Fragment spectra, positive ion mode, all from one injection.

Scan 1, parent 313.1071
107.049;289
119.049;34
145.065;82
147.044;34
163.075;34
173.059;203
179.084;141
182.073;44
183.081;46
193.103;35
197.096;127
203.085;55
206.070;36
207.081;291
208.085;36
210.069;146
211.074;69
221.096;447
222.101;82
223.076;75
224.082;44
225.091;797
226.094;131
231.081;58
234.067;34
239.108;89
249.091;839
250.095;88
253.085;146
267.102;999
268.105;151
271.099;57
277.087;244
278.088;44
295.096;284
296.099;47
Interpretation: C18H17O5+; most likely C18H16O5 as [M+H]+. No structure assigned. Observed at 3.7 min.
Peak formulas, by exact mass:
- 107.049 = C7H7O+
- 145.065 = C10H9O+
- 173.059 = C11H9O2+
- 183.081 = C13H11O+
- 197.096 = C14H13O+
- 203.085 = C16H11+
- 207.081 = C15H11O+
- 221.096 = C16H13O+ (C2H4O4 lost)
- 225.091 = C15H13O2+ (C3H4O3 lost)
- 231.081 = C17H11O+ (CH6O4 lost)
- 239.108 = C16H15O2+ (C2H2O3 lost)
- 249.091 = C17H13O2+ (CH2O2 + H2O lost)
- 253.085 = C16H13O3+ (C2H4O2 lost)
- 267.102 = C17H15O3+ (CH2O2 lost)
- 277.087 = C18H13O3+ (2 H2O lost)
- 295.096 = C18H15O4+ (H2O lost)

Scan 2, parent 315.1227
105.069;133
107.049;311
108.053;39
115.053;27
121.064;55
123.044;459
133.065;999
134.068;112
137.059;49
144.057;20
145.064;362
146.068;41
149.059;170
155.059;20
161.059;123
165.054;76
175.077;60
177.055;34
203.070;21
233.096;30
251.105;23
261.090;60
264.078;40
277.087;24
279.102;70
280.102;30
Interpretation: Tentatively 6-Hydroxyenterolactone, O=C1OCC(Cc2cccc(O)c2)C1Cc1cc(O)ccc1O or a related isomer (C18H18O5, [M+H]+). Class: Furanoid lignans. Observed at 3.8 min.
Peak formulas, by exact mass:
- 105.069 = C8H9+
- 107.049 = C7H7O+
- 133.065 = C9H9O+
- 145.064 = C10H9O+
- 149.059 = C9H9O2+
- 161.059 = C10H9O2+
- 175.077 = C11H11O2+
- 261.090 = C18H13O2+ (3 H2O lost)
- 279.102 = C18H15O3+ (2 H2O lost)
Chance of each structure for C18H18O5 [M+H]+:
- 5-Hydroxyenterolactone, O=C1OCC(Cc2cccc(O)c2)C1Cc1cc(O)cc(O)c1 (26%)
- 4'-Hydroxyenterolactone, O=C1OCC(Cc2ccc(O)c(O)c2)C1Cc1cccc(O)c1 (10%)
- 4-Hydroxyenterolactone, O=C1OCC(Cc2cccc(O)c2)C1Cc1ccc(O)c(O)c1 (8%)
- 6'-Hydroxyenterolactone, O=C1OCC(Cc2cc(O)ccc2O)C1Cc1cccc(O)c1 (4%)
- 6-Hydroxyenterolactone, O=C1OCC(Cc2cccc(O)c2)C1Cc1cc(O)ccc1O (4%)
- not listed (48%)

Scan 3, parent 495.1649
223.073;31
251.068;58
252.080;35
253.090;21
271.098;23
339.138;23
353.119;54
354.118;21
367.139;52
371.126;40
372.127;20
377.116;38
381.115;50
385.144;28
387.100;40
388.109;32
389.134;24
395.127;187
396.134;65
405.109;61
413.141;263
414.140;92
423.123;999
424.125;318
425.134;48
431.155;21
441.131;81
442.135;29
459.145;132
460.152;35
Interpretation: Best ion formula, uncertain: C27H27O9+. Observed at 3.9 min.
Peak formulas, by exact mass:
- 251.068 = C16H11O3+
- 353.119 = C24H17O3+
- 395.127 = C26H19O4+
- 405.109 = C27H17O4+ (H10O5 lost)
- 413.141 = C26H21O5+ (CH6O4 lost)
- 423.123 = C27H19O5+ (H8O4 lost)
- 441.131 = C27H21O6+ (3 H2O lost)
- 459.145 = C27H23O7+ (2 H2O lost)

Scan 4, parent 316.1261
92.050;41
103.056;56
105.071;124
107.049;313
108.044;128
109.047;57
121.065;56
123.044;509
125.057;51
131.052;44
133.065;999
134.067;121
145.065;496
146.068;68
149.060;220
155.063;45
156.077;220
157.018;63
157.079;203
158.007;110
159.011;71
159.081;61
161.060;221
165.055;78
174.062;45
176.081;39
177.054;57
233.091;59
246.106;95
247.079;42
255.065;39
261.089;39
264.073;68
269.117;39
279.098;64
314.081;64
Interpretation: Tentatively 6-Hydroxyenterolactone, O=C1OCC(Cc2cccc(O)c2)C1Cc1cc(O)ccc1O or a related isomer (C18H18O5, [M+H]+). Class: Furanoid lignans. What was isolated is the M+1 isotope of that ion. Observed at 3.9 min.

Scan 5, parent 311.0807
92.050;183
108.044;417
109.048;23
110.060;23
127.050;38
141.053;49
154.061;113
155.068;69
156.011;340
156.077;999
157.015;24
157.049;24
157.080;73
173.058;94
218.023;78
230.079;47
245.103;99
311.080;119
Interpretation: [M+H]+ of C12H14N4O4S, probably Sulfadimethoxine, COc1cc(NS(=O)(=O)c2ccc(N)cc2)nc(OC)n1. Class: Benzene and substituted derivatives. Observed at 3.9 min.
Peak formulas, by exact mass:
- 92.050 = C6H6N+ (*c1ccc(N)cc1)
- 108.044 = C6H6NO+
- 154.061 = C6H8N3O2+ (*Nc1cc(OC)nc(OC)n1)
- 156.011 = C6H6NO2S+ (*S(=O)(=O)c1ccc(N)cc1)
- 156.077 = C6H10N3O2+ (*Nc1cc(OC)nc(OC)n1)
- 218.023 = C6H8N3O4S+ (*S(=O)(=O)Nc1cc(OC)nc(OC)n1)
- 245.103 = C12H13N4O2+ (H2O2S lost)
- 311.080 = precursor
Chance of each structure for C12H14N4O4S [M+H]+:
- Sulfadimethoxine, COc1cc(NS(=O)(=O)c2ccc(N)cc2)nc(OC)n1 (79%)
- sulphamoprine, COc1cc(OC)nc(NS(=O)(=O)c2ccc(N)cc2)n1 (9%)
- Sulfadoxine, COc1ncnc(NS(=O)(=O)c2ccc(N)cc2)c1OC (5%)
- not listed (7%)

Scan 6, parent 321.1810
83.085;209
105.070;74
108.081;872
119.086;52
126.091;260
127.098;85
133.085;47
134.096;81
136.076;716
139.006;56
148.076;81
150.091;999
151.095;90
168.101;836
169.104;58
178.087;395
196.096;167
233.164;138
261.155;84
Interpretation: C17H25N2O4+; most likely C17H24N2O4 as [M+H]+. No structure assigned. Observed at 4.0 min.
Peak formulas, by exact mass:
- 83.085 = C6H11+
- 105.070 = C8H9+
- 108.081 = C7H10N+
- 119.086 = C9H11+
- 126.091 = C7H12NO+
- 134.096 = C9H12N+
- 136.076 = C8H10NO+
- 148.076 = C9H10NO+
- 150.091 = C9H12NO+
- 168.101 = C9H14NO2+
- 178.087 = C10H12NO2+
- 196.096 = C10H14NO3+
- 233.164 = C14H21N2O+ (C3H4O3 lost)

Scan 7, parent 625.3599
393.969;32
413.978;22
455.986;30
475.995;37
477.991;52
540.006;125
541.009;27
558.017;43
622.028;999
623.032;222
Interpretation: Composition C34H49N4O7+; not identified further. A better scan would help confirm this. Some main peaks are unassigned, so the spectrum may be mixed. Observed at 4.2 min.

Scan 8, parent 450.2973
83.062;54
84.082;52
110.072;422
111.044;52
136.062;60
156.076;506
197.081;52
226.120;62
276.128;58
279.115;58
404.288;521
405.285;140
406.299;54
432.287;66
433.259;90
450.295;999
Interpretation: C24H40N3O5+; most likely C24H39N3O5 as [M+H]+. No structure assigned. Class: Carboxylic acids and derivatives. A better scan would help confirm this. Observed at 4.2 min.
Peak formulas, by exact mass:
- 84.082 = C5H10N+
- 110.072 = C5H8N3+
- 111.044 = C6H7O2+
- 156.076 = C6H10N3O2+
- 404.288 = C23H38N3O3+ (CH2O2 lost)
- 432.287 = C24H38N3O4+ (H2O lost)
- 450.295 = precursor

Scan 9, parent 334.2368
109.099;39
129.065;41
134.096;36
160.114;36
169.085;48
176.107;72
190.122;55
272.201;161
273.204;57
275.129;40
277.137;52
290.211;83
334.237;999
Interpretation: Best ion formula, uncertain: C20H32NO3+. Observed at 4.2 min.
Peak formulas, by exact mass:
- 134.096 = C9H12N+
- 169.085 = C9H13O3+
- 176.107 = C11H14NO+
- 190.122 = C12H16NO+
- 272.201 = C18H26NO+ (C2H6O2 lost)
- 290.211 = C18H28NO2+ (C2H4O lost)
- 334.237 = precursor

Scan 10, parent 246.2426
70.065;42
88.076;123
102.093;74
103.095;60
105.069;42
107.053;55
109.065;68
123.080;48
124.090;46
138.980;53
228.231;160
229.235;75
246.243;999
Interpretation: Composition C14H32NO2+; not identified further. Observed at 4.5 min.

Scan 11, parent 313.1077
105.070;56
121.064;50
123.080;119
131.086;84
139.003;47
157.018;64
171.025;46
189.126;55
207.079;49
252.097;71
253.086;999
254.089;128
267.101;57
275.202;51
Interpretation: C18H17O5+; most likely C18H16O5 as [M+H]+. No structure assigned. Observed at 4.6 min.
Peak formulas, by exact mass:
- 105.070 = C8H9+
- 123.080 = C8H11O+
- 131.086 = C10H11+
- 207.079 = C15H11O+
- 253.086 = C16H13O3+ (C2H4O2 lost)
- 267.101 = C17H15O3+ (CH2O2 lost)
Chance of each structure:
- 3-[8-(2-carboxyethyl)dibenzofuran-2-yl]propanoic acid, O=C(O)CCc1ccc2oc3ccc(CCC(=O)O)cc3c2c1 as [M+H]+ (12%)
- O=C1CCc2ccc(O)c(c2)Oc2cccc(c2)C2OC2CO1 as [M+H]+ (6%)
- Combretastatin D-1, O=C1CCc2ccc(O)c(c2)Oc2ccc(cc2)C2OC2CO1 as [M+H]+ (6%)
- O=C(O)CCc1ccc(O)c(-c2cc(CCC(=O)O)ccc2O)c1 as [M+H-H2O]+ (3%)
- not listed (73%)

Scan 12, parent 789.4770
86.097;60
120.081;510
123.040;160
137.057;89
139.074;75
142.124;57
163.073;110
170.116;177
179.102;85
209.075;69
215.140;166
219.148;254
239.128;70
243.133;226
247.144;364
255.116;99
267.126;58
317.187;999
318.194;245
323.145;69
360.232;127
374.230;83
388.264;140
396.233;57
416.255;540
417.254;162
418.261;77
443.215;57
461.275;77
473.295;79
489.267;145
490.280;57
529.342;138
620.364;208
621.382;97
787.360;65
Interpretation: Small ions: 142.124 C8H16NO+, 120.081 C8H10N+, 86.097 C5H12N+. Observed at 5.4 min.

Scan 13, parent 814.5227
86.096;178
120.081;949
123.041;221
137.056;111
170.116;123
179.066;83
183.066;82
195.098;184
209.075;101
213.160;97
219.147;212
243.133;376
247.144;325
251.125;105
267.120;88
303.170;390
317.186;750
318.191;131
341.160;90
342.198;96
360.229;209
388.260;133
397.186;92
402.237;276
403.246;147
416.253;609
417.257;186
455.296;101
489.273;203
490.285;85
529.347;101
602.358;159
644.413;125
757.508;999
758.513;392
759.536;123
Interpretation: Small ions: 120.081 C8H10N+, 86.096 C5H12N+. Observed at 6.3 min.

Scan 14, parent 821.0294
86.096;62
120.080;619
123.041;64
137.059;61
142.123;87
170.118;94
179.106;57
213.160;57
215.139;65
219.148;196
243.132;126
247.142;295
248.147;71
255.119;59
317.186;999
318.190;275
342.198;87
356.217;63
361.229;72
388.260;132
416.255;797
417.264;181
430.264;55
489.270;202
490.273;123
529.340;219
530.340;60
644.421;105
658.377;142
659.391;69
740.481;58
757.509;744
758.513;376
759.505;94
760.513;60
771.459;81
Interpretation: Small ions: 170.118 C9H16NO2+, 86.096 C5H12N+. Observed at 6.4 min.

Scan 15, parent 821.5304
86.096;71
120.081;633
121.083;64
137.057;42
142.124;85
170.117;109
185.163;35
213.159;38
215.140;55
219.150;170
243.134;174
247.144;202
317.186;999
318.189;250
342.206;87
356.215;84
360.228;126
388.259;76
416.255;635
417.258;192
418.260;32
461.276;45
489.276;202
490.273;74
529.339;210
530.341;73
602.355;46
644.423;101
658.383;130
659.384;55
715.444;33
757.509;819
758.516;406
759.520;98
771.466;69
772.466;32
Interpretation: Neutral losses: CH2O2 + H2O to 757.509. Small ions: 120.081 C8H10N+, 86.096 C5H12N+. Observed at 6.5 min.

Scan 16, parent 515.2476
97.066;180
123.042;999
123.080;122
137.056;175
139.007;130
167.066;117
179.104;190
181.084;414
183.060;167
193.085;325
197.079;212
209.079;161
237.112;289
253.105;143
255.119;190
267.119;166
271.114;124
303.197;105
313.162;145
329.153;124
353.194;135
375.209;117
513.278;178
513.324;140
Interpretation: Best ion formula, uncertain: C23H40NaO11+. A better scan would help confirm this. Observed at 7.0 min.
Peak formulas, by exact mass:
- 97.066 = C6H9O+
- 123.080 = C8H11O+
- 167.066 = C7H12NaO3+
- 179.104 = C9H16NaO2+
- 271.114 = C11H20NaO6+
- 353.194 = C17H30NaO6+

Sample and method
Organism: Ceratotherium simum simum
Mass spectrometer: maXis
Preparation in this study: Fecal samples extracted with methanol; C18 reversed-phase UHPLC on Bruker maXis QTOF, positive mode LC-MS/MS.
Run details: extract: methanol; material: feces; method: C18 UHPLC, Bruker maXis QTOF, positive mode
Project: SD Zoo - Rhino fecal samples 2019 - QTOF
